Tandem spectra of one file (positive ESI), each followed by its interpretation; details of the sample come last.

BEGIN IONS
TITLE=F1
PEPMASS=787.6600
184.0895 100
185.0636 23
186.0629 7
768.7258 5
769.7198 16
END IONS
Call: Tentative composition C45H90N2O6P+. What was isolated is the M+2 isotope of that ion. Retention time: 22.4 min.

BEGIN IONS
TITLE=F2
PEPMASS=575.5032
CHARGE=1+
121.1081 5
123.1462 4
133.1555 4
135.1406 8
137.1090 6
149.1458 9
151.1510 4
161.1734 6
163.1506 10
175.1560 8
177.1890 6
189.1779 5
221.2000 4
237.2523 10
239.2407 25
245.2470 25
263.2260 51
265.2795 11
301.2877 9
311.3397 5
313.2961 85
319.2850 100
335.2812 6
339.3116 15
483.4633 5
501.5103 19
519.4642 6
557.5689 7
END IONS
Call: Tentative composition C37H67O4+. Retention time: 22.4 min.

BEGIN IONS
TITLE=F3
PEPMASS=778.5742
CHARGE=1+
387.3223 28
392.3322 100 C28H42N+
420.3322 8
637.6500 3
653.6449 5
654.6364 4
734.6183 7
735.6108 3
760.6376 18
END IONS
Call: Composition C45H81NO7P+; not identified further. Class: Glycerophospholipids. A better scan would help confirm this. Retention time: 22.5 min.

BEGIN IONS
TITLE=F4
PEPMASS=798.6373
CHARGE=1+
184.1124 100 C13H14N+
605.5988 3
656.6873 2
657.6571 3
738.6827 8
739.6064 8
776.6520 2
END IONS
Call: Tentatively the lipid PC 38:1 (C46H90NO8P, [M+H-H2O]+). A better scan would help confirm this. Retention time: 22.5 min.

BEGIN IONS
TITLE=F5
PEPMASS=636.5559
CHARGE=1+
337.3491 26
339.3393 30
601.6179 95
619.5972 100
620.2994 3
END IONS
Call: Reads as inorganic or metal-containing ion. Retention time: 22.5 min.

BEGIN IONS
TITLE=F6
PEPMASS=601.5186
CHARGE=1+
93.0698 9 C7H9+
95.0855 41 C7H11+
97.1011 13 C7H13+
105.0699 3 C8H9+
107.0856 10 C8H11+
109.1013 28 C8H13+
111.1169 6 C8H15+
119.0856 4 C9H11+
121.1014 21 C9H13+
123.1170 17 C9H15+
133.1015 6 C10H13+
135.1171 22 C10H15+
137.1328 10 C10H17+
147.1172 6 C11H15+
149.1328 12 C11H17+
151.1485 6 C11H19+
161.1329 6 C12H17+
163.1485 9 C12H19+
165.1641 4 C12H21+
175.1485 6 C13H19+
245.2270 7 C18H29+
247.2426 6 C18H31+
263.2375 19 C18H31O+
265.2531 12 C18H33O+
527.4834 11 C36H63O2+
545.4940 17 C36H65O3+
546.4972 4
601.5201 100 C39H69O4+ (precursor)
END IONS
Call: Tentative composition C39H69O4+. Retention time: 22.5 min.

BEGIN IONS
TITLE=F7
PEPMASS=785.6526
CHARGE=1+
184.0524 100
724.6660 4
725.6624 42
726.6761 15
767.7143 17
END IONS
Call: Probably SM 40:2;O2, C45H89N2O6P, as [M+H]+. A better scan would help confirm this. Retention time: 22.6 min.

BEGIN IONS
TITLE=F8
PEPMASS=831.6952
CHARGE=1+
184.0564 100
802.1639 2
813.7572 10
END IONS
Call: Tentative composition C47H96N2O7P+. A better scan would help confirm this. Retention time: 22.6 min.

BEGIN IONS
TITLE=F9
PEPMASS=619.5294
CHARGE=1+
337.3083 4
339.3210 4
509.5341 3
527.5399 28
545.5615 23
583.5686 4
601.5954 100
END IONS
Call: Reads as inorganic or metal-containing ion. Retention time: 22.6 min.

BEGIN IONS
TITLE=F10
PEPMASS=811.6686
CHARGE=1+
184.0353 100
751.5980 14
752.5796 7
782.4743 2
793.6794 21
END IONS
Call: Tentative composition C47H92N2O6P+. A better scan would help confirm this. Retention time: 22.6 min.

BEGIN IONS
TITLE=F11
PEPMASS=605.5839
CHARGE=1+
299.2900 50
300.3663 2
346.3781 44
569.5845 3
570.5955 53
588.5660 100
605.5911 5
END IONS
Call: Reads as inorganic or metal-containing ion. A better scan would help confirm this. Retention time: 22.7 min.

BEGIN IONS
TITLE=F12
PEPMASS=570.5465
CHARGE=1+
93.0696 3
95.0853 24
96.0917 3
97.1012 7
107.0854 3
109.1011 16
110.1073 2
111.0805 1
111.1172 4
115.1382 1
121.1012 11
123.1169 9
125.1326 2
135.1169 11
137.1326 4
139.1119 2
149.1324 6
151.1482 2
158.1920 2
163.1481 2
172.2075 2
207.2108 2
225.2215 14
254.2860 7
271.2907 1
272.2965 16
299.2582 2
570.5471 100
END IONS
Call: By mass alone: 163.1481 C12H19+, 151.1482 C11H19+, 149.1324 C11H17+, 139.1119 C9H15O+, 137.1326 C10H17+, 135.1169 C10H15+, 125.1326 C9H17+, 123.1169 C9H15+, 121.1012 C9H13+, 111.1172 C8H15+, 111.0805 C7H11O+, 109.1011 C8H13+, 107.0854 C8H11+, 97.1012 C7H13+, 95.0853 C7H11+, 93.0696 C7H9+. Retention time: 22.7 min.

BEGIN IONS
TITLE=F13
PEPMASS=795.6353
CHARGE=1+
146.9819 15 C2H5NaO4P+
572.5764 3
590.5888 2
612.5692 100 C39H75NNaO2+
613.5760 4
736.5619 34 C41H80NNaO6P+
795.6351 2 C44H89N2NaO6P+ (precursor)
END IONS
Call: C44H89N2NaO6P+; most likely C44H89N2O6P as [M+Na]+. No structure assigned. Class: Sphingolipids. Retention time: 22.8 min.

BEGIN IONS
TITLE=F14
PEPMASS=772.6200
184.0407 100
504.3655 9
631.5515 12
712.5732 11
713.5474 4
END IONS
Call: Tentative composition C44H87NO7P+. A better scan would help confirm this. Retention time: 22.8 min.

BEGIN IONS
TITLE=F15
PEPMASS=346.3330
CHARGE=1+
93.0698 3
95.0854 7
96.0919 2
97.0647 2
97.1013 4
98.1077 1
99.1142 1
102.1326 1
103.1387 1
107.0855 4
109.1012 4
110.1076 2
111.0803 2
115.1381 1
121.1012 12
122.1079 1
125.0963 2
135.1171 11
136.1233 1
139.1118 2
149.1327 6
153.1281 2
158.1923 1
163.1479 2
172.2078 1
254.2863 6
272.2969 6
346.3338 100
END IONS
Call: By mass alone: 139.1118 C9H15O+, 135.1171 C10H15+, 125.0963 C8H13O+, 121.1012 C9H13+, 111.0803 C7H11O+, 109.1012 C8H13+, 107.0855 C8H11+, 97.1013 C7H13+, 97.0647 C6H9O+, 95.0854 C7H11+, 93.0698 C7H9+. Retention time: 22.8 min.

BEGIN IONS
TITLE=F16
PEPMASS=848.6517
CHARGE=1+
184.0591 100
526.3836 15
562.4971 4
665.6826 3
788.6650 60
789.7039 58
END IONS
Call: Tentative composition C50H91NO7P+. A better scan would help confirm this. Retention time: 22.8 min.

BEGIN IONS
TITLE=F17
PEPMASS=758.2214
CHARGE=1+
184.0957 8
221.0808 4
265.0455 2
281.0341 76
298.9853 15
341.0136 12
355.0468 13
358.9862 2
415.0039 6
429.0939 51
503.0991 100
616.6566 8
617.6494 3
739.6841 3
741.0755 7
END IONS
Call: Reads as siloxane background ion. A better scan would help confirm this. Retention time: 22.8 min.

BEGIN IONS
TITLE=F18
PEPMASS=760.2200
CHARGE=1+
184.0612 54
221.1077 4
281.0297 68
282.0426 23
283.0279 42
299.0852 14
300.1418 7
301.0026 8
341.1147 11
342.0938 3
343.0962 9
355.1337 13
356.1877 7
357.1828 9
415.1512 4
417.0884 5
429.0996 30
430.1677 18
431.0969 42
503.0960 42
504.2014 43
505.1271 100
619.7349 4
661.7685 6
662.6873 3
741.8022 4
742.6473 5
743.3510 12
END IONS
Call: Reads as siloxane background ion. A better scan would help confirm this. Retention time: 22.8 min.

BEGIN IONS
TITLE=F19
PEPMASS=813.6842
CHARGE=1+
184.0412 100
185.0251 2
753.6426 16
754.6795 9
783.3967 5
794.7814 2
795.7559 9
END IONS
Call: Tentative composition C47H94N2O6P+. A better scan would help confirm this. Retention time: 22.9 min.

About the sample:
Instrument: LTQ Velos ETD
Preparation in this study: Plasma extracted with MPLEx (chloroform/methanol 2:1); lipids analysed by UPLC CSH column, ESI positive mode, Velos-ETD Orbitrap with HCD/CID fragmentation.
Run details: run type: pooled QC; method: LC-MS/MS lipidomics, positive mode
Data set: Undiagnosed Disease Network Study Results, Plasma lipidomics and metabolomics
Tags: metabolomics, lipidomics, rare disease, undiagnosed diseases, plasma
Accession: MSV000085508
